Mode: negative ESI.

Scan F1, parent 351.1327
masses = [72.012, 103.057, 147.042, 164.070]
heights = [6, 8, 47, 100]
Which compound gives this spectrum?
Candidate ion formulas, none certain: C18H18F3N2O2- 0.27. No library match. It comes off at 4.1 min.

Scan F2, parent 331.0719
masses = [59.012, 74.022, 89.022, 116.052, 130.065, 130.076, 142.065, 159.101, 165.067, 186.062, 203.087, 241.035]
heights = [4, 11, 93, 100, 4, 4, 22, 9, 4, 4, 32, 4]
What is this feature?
By mass alone: 116.052 C8H6N-. Candidate ion formulas, none certain: C11H15N4O6S- 0.37. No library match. It comes off at 4.1 min.

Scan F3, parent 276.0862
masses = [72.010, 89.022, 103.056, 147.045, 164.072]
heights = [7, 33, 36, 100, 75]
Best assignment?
By mass alone: 103.056 C8H7-, 72.010 C2H2NO2-. No formula scored well. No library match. It comes off at 4.1 min.

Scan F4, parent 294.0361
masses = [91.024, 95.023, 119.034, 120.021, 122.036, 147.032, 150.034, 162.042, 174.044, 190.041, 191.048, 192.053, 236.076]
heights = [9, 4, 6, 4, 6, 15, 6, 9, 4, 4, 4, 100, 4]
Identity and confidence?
Candidate ion formulas, none certain: C11H8N3O7- 0.76. Top candidate: [M-H]- of C11H9N3O7. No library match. It comes off at 4.0 min.

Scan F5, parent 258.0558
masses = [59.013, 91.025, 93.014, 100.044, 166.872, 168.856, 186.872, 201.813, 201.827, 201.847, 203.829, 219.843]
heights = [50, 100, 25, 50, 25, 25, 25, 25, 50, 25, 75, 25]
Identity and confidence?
Likely inorganic or metal-containing ion. Estimated probability 0.65. It comes off at 4.1 min.

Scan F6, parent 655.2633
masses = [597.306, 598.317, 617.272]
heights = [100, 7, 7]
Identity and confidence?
Tentative composition C29H49ClO12P-. Another ion of the same compound would help confirm this. Some main peaks are unassigned, so the spectrum may be mixed. It comes off at 4.1 min.

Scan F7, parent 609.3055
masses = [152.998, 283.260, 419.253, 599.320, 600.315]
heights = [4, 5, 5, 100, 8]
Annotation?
Tentative composition C28H50O12P-. This scan alone may not settle the call. Some main peaks are unassigned, so the spectrum may be mixed. It comes off at 4.0 min.

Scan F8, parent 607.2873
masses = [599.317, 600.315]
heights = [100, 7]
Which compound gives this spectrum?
Tentative composition C26H49NaO12P-. Another ion of the same compound would help confirm this. Some main peaks are unassigned, so the spectrum may be mixed. It comes off at 4.0 min.

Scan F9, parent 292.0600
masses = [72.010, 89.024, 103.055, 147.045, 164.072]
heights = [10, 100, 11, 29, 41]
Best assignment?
Candidate ion formulas, none certain: C10H15NO7P- 0.72; C11H15ClNO6- 0.09. Top candidate: [M-H]- of C10H16NO7P. If C10H15NO7P-: main product ions: 164.072 C9H10NO2-, 147.045 C9H7O2-, 103.055 C8H7-, 89.024 C3H5O3-, 72.010 C2H2NO2-. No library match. It comes off at 4.1 min.

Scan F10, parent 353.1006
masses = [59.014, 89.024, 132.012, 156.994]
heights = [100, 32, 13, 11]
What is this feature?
By mass alone: 89.024 C3H5O3-, 59.014 C2H3O2-. Often a marker: 89.024 (lactate); isomers are possible. No formula scored well. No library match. The spectrum may be mixed. It comes off at 4.1 min.

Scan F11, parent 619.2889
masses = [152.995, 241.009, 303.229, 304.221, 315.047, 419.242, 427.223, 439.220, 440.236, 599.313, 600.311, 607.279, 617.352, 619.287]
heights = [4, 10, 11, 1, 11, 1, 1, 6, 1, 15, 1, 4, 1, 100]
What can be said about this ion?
Composition C29H48O12P-; not identified further. This scan alone may not settle the call. It comes off at 4.0 min.

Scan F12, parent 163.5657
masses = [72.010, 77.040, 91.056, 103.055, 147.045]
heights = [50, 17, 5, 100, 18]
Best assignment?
No formula scored well. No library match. The spectrum may be mixed. It comes off at 4.1 min.

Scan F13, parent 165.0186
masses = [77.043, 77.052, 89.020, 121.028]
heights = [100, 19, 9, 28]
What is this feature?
Tentative composition C8H5O4-. Some main peaks are unassigned, so the spectrum may be mixed. The spectrum may be mixed. It comes off at 4.0 min.

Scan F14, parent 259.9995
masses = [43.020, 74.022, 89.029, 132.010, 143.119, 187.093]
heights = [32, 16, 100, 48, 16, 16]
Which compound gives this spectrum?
By mass alone: 43.020 C2H3O-. No formula scored well. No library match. It comes off at 4.1 min.

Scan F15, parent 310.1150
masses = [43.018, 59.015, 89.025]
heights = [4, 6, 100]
ann = ["C2H3O-", "C2H3O2-", "C3H5O3-"]
What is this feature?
Tentative composition C11H20NO9-. Estimated probability 0.70. It comes off at 4.1 min.

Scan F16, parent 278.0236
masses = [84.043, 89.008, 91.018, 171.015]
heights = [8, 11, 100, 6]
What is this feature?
Candidate ion formulas, none certain: C11H8N3O4S- 0.71. Top candidate: [M-H]- of C11H9N3O4S. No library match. It comes off at 4.0 min.

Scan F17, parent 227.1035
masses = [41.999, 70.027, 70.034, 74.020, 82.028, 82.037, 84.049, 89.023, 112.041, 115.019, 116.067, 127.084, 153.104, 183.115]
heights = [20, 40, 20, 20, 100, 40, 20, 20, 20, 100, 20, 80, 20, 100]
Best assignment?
Tentative composition C10H15N2O4-. It comes off at 4.0 min.

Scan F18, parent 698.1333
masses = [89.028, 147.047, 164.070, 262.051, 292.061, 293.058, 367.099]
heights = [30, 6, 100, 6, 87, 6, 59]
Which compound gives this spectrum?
Candidate ion formulas, none certain: C32H28NO17- 0.18. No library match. It comes off at 4.1 min.

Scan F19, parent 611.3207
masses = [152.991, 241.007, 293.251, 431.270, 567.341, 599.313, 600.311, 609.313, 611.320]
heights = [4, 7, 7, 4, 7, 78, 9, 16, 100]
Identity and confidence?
Tentative composition C28H52O12P-. This scan alone may not settle the call. It comes off at 4.0 min.

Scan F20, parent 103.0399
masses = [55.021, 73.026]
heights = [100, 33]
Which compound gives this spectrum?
Composition C4H7O3-; not identified further. This scan alone may not settle the call. Some main peaks are unassigned, so the spectrum may be mixed. It comes off at 4.0 min.

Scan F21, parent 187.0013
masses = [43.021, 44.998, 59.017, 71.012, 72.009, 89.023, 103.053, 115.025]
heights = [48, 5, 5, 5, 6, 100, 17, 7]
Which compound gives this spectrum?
Composition C8H4NaO4-; not identified further. Another ion of the same compound would help confirm this. Some main peaks are unassigned, so the spectrum may be mixed. It comes off at 4.1 min.

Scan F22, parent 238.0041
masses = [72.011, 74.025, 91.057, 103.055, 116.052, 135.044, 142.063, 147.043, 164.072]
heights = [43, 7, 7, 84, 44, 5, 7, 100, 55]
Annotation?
By mass alone: 74.025 C2H4NO2-. No formula scored well. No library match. It comes off at 4.1 min.

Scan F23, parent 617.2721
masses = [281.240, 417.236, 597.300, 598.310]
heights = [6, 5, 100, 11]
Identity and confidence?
Tentative composition C27H47NaO12P-. Another ion of the same compound would help confirm this. Some main peaks are unassigned, so the spectrum may be mixed. It comes off at 4.1 min.

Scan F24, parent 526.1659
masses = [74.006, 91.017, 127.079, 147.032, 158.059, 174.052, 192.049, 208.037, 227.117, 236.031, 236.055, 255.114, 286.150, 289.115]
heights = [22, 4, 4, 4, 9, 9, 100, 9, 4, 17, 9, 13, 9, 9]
ann = ["C2H4NS-", "", "", "", "", "C5H8N3O4-", "C10H10NOS-", "C8H6N3O4-", "C14H15N2O-", "C9H6N3O5-", "", "C15H15N2O2-", "", ""]
What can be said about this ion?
Ion C26H28N3O7S-, likely [M-H]- of C26H29N3O7S; structure open. Likely class: Peptidomimetics. This scan alone may not settle the call. Estimated probability 0.88. It comes off at 4.0 min.
Chance of each structure for C26H29N3O7S [M-H]-: CC1(C)SC(C(NC(=O)Cc2ccccc2)C(=O)O)N(C(=O)CNC(=O)Cc2ccccc2)C1C(=O)O: 0.21; something else: 0.79

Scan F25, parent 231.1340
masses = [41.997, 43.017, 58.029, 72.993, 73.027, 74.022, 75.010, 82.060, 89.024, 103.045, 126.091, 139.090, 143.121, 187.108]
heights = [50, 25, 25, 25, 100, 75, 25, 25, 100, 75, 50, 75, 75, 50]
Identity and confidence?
Tentative composition C10H19N2O4-. Some main peaks are unassigned, so the spectrum may be mixed. It comes off at 4.1 min.

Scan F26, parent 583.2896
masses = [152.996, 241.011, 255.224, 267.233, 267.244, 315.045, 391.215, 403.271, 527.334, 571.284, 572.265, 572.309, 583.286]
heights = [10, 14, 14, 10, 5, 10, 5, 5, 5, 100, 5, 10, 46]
ann = ["C3H6O5P-", "C6H10O8P-", "", "C17H31O2-", "", "", "", "C21H39O7-", "", "", "", "", "C26H48O12P- precursor"]
Best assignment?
A weak lead: LPI 17:1, C26H49O12P, [M-H]-. Estimated probability 0.51. It comes off at 4.1 min.

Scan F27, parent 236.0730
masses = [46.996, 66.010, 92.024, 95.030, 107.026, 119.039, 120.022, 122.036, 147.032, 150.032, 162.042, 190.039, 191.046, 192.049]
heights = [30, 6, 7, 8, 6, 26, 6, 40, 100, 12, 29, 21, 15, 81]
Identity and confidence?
Candidate ion formulas, none certain: C12H14NO2S- 0.19. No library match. It comes off at 4.0 min.

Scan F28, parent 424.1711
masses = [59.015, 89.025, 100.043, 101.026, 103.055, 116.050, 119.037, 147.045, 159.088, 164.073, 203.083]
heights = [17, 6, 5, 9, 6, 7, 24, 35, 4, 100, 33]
ann = ["C2H3O2-", "C3H5O3-", "", "", "C8H7-", "C8H6N-", "", "C9H7O2-", "", "", "C11H11N2O2-"]
What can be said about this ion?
Tentative composition C19H26N3O8-. Estimated probability 0.67. It comes off at 4.1 min.

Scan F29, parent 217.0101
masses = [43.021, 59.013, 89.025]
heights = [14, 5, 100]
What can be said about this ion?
By mass alone: 59.013 C2H3O2-. Candidate ion formulas, none certain: C4H10O8P- 0.12; C8H10O3PS- 0.10. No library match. It comes off at 4.1 min.

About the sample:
Organism: Homo sapiens
Mass spectrometer: ABI Sciex 6600 TripleTOF
This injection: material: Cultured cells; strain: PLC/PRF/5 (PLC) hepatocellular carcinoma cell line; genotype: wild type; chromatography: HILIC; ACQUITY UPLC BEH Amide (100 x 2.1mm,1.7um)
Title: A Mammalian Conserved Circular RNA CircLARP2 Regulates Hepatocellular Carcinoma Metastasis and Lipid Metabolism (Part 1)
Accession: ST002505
